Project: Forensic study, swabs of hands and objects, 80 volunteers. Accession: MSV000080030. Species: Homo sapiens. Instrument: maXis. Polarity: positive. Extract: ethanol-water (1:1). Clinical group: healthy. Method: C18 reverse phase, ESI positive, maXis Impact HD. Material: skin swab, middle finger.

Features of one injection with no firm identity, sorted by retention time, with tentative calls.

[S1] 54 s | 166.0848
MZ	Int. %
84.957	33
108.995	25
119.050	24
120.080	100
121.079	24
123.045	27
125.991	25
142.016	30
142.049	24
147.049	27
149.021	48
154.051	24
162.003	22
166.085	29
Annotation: Likely formula C9H11NO2 ([M+H]+, ion C9H12NO2+). Some main peaks are unassigned, so the spectrum may be mixed.

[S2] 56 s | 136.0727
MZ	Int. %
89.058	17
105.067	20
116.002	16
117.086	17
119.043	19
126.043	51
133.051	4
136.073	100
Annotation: Ion formula C6H11NNaO+; adduct and structure open. Another ion of the same compound would help confirm this.

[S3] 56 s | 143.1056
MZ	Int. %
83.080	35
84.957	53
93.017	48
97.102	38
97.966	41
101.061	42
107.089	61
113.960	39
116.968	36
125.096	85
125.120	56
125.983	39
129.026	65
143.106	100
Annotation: Ion formula C8H15O2+; adduct and structure open. Some main peaks are unassigned, so the spectrum may be mixed.

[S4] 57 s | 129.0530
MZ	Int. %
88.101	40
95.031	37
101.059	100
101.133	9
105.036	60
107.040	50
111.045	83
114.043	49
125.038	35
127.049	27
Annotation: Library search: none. Formula: undetermined. Neutral losses: CO to 101.059.

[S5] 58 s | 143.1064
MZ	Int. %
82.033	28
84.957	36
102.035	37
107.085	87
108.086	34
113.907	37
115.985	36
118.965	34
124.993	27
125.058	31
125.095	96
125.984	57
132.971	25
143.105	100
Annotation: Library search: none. Formula: undetermined. Neutral losses: H2O to 125.095, 2 H2O to 107.085.

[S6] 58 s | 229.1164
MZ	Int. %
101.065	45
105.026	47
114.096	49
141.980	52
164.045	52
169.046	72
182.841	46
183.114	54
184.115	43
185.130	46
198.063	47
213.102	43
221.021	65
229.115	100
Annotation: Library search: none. Formula: undetermined.

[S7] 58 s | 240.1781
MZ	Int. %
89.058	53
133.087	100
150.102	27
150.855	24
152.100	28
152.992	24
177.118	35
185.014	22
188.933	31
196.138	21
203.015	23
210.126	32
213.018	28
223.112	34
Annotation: Best ion formula, uncertain: C10H26NO5+. The call may need more than this one scan. Some main peaks are unassigned, so the spectrum may be mixed.

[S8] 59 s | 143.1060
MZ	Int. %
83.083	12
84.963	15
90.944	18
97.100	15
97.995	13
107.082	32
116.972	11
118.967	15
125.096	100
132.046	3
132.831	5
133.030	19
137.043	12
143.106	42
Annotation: Ion formula C8H15O2+; adduct and structure open. A better scan would help confirm this.

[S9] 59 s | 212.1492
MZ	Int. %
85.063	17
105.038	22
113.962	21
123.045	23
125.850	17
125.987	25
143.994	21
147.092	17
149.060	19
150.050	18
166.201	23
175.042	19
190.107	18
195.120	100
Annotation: Best ion formula, uncertain: C8H22NO5+. A better scan would help confirm this. Some main peaks are unassigned, so the spectrum may be mixed.

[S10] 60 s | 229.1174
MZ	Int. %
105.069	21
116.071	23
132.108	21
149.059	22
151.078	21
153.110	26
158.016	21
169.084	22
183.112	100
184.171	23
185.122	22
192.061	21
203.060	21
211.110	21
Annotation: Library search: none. Candidate ion formulas, none certain: C10H17N2O4+, score 0.59. The first would be C10H16N2O4 as [M+H]+. Assuming C10H17N2O4+: assigned ions: 183.112 C9H15N2O2+, 149.059 C9H9O2+, 116.071 C5H10NO2+, 105.069 C8H9+. Neutral losses: CH2O2 to 183.112.

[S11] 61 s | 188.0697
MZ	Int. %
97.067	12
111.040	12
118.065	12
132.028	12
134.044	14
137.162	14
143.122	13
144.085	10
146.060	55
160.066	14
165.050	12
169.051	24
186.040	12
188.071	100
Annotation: Ion formula C11H10NO2+; adduct and structure open.

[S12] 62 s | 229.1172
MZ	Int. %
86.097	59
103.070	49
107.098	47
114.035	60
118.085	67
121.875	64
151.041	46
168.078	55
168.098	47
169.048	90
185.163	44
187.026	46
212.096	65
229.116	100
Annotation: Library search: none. Formula: undetermined. By mass alone: 118.085 C5H12NO2+, 86.097 C5H12N+. Possible markers: 86.097 (leucine or isoleucine immonium).

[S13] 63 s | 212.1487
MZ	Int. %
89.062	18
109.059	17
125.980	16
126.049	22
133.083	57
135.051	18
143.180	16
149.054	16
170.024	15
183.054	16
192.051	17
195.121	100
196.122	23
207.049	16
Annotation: Best ion formula, uncertain: C8H22NO5+. A better scan would help confirm this. Some main peaks are unassigned, so the spectrum may be mixed.

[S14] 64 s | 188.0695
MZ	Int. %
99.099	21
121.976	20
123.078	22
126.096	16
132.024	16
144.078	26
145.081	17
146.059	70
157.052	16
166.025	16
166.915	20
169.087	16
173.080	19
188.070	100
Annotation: Best ion formula, uncertain: C11H10NO2+. Some main peaks are unassigned, so the spectrum may be mixed.

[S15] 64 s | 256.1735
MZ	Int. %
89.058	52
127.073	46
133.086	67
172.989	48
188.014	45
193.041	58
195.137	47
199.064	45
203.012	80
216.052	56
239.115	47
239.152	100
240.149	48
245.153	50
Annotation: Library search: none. Formula: undetermined.
